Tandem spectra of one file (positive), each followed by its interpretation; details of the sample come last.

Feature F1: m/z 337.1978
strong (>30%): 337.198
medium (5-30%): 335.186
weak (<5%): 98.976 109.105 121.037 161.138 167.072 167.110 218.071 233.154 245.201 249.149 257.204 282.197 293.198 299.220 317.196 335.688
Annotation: Best ion formula, uncertain: C15H25N6O3+. This scan alone may not settle the call. RT 4.0 min.

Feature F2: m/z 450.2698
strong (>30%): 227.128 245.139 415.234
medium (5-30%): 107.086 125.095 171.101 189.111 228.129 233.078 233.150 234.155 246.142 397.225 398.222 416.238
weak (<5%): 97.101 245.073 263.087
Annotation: Best ion formula, uncertain: C21H40NO9+. RT 4.3 min.
Annotated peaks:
415.234 = C21H35O8+ (loss of H2O + NH3)
398.222 = C20H32NO7+ (loss of CH8O2)
397.225 = C21H33O7+ (loss of 2 H2O + NH3)
245.139 = C12H21O5+
233.078 = C13H13O4+
227.128 = C12H19O4+
189.111 = C9H17O4+
171.101 = C9H15O3+
125.095 = C8H13O+
107.086 = C8H11+
97.101 = C7H13+

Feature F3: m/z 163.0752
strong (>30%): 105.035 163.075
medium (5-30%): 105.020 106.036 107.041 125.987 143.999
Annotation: The ion is C10H11O2+. Possibly formed in the source. RT 4.1 min.

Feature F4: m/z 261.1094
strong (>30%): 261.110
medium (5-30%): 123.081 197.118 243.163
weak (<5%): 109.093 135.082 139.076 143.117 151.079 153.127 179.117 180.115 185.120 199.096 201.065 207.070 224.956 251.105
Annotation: Best ion formula, uncertain: C13H18NaO4+. Another ion of the same compound would help confirm this. RT 4.1 min.

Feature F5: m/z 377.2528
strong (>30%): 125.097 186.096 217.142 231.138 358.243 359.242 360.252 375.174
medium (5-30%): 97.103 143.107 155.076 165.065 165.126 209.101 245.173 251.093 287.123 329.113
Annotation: The ion is C19H37O7+. This scan alone may not settle the call. Some main peaks are unassigned, so the spectrum may be mixed. RT 4.0 min.

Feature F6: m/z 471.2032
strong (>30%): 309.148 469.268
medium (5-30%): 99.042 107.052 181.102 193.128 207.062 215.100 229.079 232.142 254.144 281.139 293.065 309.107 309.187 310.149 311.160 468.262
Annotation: Best ion formula, uncertain: C26H31O8+. This scan alone may not settle the call. Some main peaks are unassigned, so the spectrum may be mixed. RT 4.0 min.

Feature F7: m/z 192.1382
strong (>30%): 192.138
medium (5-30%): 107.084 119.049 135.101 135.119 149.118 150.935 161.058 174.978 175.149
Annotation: Best ion formula, uncertain: C12H18NO+. RT 4.2 min.

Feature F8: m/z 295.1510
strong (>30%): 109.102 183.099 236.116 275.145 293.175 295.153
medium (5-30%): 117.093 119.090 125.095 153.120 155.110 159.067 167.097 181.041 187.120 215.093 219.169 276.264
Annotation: Mass differences fit HF to 275.145. Low-mass fragments fit 117.093 C6H13O2+. Formula: undetermined. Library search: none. RT 4.3 min.

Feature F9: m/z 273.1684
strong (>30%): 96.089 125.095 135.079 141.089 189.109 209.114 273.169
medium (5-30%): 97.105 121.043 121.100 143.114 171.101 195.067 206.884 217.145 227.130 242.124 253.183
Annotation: Best ion formula, uncertain: C14H25O5+. Another ion of the same compound would help confirm this. Some main peaks are unassigned, so the spectrum may be mixed. RT 4.0 min.

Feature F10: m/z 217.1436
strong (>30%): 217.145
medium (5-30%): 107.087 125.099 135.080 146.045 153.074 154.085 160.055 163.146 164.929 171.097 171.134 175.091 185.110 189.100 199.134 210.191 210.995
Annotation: The ion is C11H21O4+. This scan alone may not settle the call. Some main peaks are unassigned, so the spectrum may be mixed. RT 4.3 min.

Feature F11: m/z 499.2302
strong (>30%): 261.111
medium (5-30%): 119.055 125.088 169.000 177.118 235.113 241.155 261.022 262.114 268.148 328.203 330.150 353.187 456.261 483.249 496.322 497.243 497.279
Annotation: Best ion formula, uncertain: C26H36NaO8+. Confidence 0.57. RT 4.0 min.
Annotated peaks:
241.155 = C15H22NaO+
235.113 = C17H15O+
169.000 = C3H5O8+

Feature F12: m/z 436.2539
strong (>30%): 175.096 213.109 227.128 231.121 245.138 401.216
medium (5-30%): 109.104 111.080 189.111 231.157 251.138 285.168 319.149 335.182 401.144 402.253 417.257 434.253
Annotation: Best ion formula, uncertain: C20H38NO9+. RT 4.1 min.
Annotated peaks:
401.216 = C20H33O8+ (loss of H2O + NH3)
335.182 = C19H27O5+ (loss of CH11NO4)
285.168 = C15H25O5+ (loss of C5H13NO4)
245.138 = C12H21O5+ (loss of C8H17NO4)
231.157 = C12H23O4+
231.121 = C11H19O5+
227.128 = C12H19O4+
189.111 = C9H17O4+
175.096 = C8H15O4+
111.080 = C7H11O+

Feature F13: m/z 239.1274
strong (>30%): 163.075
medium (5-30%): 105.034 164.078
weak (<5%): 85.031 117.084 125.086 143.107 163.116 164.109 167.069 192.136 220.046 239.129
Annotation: C13H19O4+; most likely C13H18O4 as [M+H]+. No structure assigned. This scan alone may not settle the call. Confidence 0.93. RT 4.0 min.
Annotated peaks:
239.129 = precursor
163.075 = C10H11O2+ (loss of C3H8O2)
105.034 = C7H5O+ (loss of C6H14O3)
Candidates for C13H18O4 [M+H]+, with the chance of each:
1-(2-hydroxypropoxy)propan-2-yl benzoate, CC(O)COCC(C)OC(=O)c1ccccc1: 0.17
1-(1-hydroxypropan-2-yloxy)propan-2-yl benzoate, CC(CO)OCC(C)OC(=O)c1ccccc1: 0.08
2-(2-hydroxypropoxy)propyl benzoate, CC(O)COC(C)COC(=O)c1ccccc1: 0.08
3-(3-hydroxypropoxy)propyl benzoate, O=C(OCCCOCCCO)c1ccccc1: 0.05
2-(1-hydroxypropan-2-yloxy)propyl benzoate, CC(CO)OC(C)COC(=O)c1ccccc1: 0.04
none of these: 0.58

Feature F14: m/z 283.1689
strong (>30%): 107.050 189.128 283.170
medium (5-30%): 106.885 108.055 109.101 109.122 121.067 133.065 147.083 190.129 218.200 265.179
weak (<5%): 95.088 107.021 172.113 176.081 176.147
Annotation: The ion is C19H23O2+. This scan alone may not settle the call. Confidence 0.96. RT 4.3 min.
Annotated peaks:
283.170 = precursor
189.128 = C13H17O+ (loss of C6H6O)
133.065 = C9H9O+ (loss of C10H14O)
109.101 = C8H13+ (loss of C11H10O2)
107.050 = C7H7O+ (loss of C12H16O)

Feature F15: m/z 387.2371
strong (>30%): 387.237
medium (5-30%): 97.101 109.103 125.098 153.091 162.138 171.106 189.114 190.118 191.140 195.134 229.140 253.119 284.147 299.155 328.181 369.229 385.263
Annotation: The ion is C20H35O7+. Another ion of the same compound would help confirm this. RT 4.1 min.

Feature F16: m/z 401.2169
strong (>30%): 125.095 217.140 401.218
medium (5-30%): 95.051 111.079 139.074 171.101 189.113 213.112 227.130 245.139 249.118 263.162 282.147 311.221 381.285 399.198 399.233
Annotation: Best ion formula, uncertain: C20H33O8+. Another ion of the same compound would help confirm this. RT 4.1 min.

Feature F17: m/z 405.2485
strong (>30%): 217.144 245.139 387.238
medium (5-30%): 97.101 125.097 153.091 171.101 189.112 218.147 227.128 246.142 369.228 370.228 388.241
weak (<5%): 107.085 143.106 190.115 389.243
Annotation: Best ion formula, uncertain: C20H37O8+. RT 4.1 min.
Annotated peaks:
387.238 = C20H35O7+ (loss of H2O)
369.228 = C20H33O6+ (loss of 2 H2O)
245.139 = C12H21O5+ (loss of C8H16O3)
227.128 = C12H19O4+ (loss of C8H18O4)
217.144 = C11H21O4+ (loss of C9H16O4)
189.112 = C9H17O4+
171.101 = C9H15O3+
153.091 = C9H13O2+
125.097 = C8H13O+
107.085 = C8H11+
97.101 = C7H13+

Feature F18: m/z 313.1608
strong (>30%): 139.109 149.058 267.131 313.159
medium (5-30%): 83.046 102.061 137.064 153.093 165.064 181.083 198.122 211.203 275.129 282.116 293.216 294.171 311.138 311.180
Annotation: Best ion formula, uncertain: C14H26NaO6+. Another ion of the same compound would help confirm this. Some main peaks are unassigned, so the spectrum may be mixed. RT 3.9 min.

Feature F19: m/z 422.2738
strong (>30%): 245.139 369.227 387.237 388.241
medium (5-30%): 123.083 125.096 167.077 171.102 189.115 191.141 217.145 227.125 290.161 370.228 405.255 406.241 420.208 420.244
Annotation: Best ion formula, uncertain: C21H38F2NO5+. This scan alone may not settle the call. Confidence 0.71. RT 4.2 min.
Annotated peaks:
406.241 = C20H34F2NO5+ (loss of CH4)
387.237 = C21H33F2O4+ (loss of H2O + NH3)
369.227 = C21H31F2O3+ (loss of 2 H2O + NH3)
245.139 = C12H21O5+ (loss of C9H17F2N)
217.145 = C11H21O4+
171.102 = C9H15O3+
125.096 = C8H13O+
123.083 = C5H12FO2+
Candidates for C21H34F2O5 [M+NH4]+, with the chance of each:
cobiprostone, CCC(C)CC(F)(F)C1(O)CCC2C(CC(=O)C2CCCCCCC(=O)O)O1: 0.30
none of these: 0.70

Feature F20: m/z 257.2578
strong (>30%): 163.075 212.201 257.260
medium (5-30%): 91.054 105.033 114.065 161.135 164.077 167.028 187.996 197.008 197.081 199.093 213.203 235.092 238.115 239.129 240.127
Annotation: Best ion formula, uncertain: C15H33N2O+. This scan alone may not settle the call. RT 4.0 min.

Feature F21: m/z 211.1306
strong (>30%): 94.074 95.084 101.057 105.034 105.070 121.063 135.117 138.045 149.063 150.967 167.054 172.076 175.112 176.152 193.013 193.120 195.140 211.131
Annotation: The ion is C12H19O3+. This scan alone may not settle the call. RT 4.0 min.

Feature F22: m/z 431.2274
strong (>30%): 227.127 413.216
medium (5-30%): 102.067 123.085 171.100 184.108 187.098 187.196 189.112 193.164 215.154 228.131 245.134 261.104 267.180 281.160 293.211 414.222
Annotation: C21H35O9+; most likely C21H34O9 as [M+H]+. No structure assigned. This scan alone may not settle the call. Confidence 0.74. RT 4.1 min.
Annotated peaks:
413.216 = C21H33O8+ (loss of H2O)
293.211 = C18H29O3+ (loss of C3H6O6)
281.160 = C12H25O7+ (loss of C9H10O2)
267.180 = C12H27O6+ (loss of C9H8O3)
227.127 = C12H19O4+
189.112 = C9H17O4+
187.098 = C9H15O4+
171.100 = C9H15O3+

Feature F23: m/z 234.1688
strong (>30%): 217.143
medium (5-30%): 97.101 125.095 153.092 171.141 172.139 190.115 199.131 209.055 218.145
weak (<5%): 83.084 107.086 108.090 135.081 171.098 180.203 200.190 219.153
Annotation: Tentatively azelaic acid monoethyl ester, CCOC(=O)CCCCCCCC(=O)O (C11H20O4, [M+NH4]+). This scan alone may not settle the call. Confidence 0.62. RT 4.3 min.
Annotated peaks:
217.143 = C11H21O4+ (loss of NH3)
199.131 = C11H19O3+ (loss of H2O + NH3)
153.092 = C9H13O2+ (loss of C2H11NO2)
135.081 = C9H11O+ (loss of C2H13NO3)
125.095 = C8H13O+ (loss of C3H11NO3)
97.101 = C7H13+ (loss of C4H11NO4)
Candidates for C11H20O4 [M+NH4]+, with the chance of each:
azelaic acid monoethyl ester, CCOC(=O)CCCCCCCC(=O)O: 0.62
none of these: 0.38

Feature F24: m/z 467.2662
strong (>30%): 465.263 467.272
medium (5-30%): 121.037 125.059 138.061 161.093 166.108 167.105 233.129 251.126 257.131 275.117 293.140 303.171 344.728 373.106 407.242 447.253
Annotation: Mass differences fit C2H4O2 to 407.242. Formula: undetermined. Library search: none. RT 4.0 min.

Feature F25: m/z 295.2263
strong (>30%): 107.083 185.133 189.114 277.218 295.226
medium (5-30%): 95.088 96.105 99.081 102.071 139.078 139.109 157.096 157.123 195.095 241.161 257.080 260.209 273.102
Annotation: Best ion formula, uncertain: C18H31O3+. Some main peaks are unassigned, so the spectrum may be mixed. RT 4.2 min.

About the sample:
Source: Homo sapiens
Acquired on: maXis
Preparation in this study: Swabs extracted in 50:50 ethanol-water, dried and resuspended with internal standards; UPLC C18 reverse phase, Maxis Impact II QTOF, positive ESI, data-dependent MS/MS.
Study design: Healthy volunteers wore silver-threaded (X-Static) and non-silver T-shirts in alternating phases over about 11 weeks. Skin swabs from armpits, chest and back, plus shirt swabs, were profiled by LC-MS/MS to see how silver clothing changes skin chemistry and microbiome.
Material: skin swab, chest
Time: Week 8
Method: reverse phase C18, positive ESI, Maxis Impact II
Clinical group: healthy
Data set: Lululemon clothes study
